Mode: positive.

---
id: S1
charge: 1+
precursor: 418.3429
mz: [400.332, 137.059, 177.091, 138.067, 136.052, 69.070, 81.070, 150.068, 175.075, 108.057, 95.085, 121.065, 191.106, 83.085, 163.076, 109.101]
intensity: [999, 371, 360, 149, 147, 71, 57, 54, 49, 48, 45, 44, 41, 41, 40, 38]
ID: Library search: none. Formula candidates: C25H44N3O2+ (score 0.73, explains 100%). Top candidate: [M+H]+ of C25H43N3O2. Assuming C25H44N3O2+: fragments: 400.332 C25H42N3O+, 191.106 C12H15O2+, 177.091 C11H13O2+, 175.075 C11H11O2+, 163.076 C10H11O2+, 137.059 C8H9O2+, 121.065 C8H9O+, 95.085 C7H11+, 83.085 C6H11+, 81.070 C6H9+, 69.070 C5H9+. Neutral losses: H2O to 400.332. RT 8.8 min.

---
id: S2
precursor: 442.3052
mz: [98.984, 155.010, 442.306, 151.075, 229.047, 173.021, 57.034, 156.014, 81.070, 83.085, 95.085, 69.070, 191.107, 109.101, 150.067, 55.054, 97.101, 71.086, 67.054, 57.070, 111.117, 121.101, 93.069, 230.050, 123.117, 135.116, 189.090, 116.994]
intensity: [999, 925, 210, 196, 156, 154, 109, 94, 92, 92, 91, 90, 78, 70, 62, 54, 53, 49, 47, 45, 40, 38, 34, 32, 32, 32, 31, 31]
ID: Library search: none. Formula: undetermined. Small ions: 109.101 C8H13+, 97.101 C7H13+, 95.085 C7H11+, 83.085 C6H11+, 81.070 C6H9+, 69.070 C5H9+, 57.034 C3H5O+, 55.054 C4H7+. RT 8.8 min.

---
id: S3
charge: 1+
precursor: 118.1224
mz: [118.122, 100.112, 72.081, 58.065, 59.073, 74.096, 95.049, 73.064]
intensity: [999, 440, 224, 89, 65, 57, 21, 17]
label: ["C6H16NO+ (precursor)", "C6H14N+ (loss of H2O)", "C4H10N+ (loss of C2H6O)", "C3H8N+ (loss of C3H8O)", null, "C4H12N+ (loss of C2H4O)", null, null]
ID: [M+H]+ of C6H15NO; best candidate, uncertain: N,N-Diethylethanolamine, CCN(CC)CCO. Likely class: Organonitrogen compounds. RT 8.8 min.
Ranked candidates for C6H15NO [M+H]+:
- N,N-Diethylethanolamine, CCN(CC)CCO 60%
- other 40%

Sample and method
Organism or sample type: Mus musculus
Instrument: Q Exactive
Material: feces
Genotype: heterozygous Baat knockout
Extract: 70% methanol
Study: BAAT knockout mouse metabolome
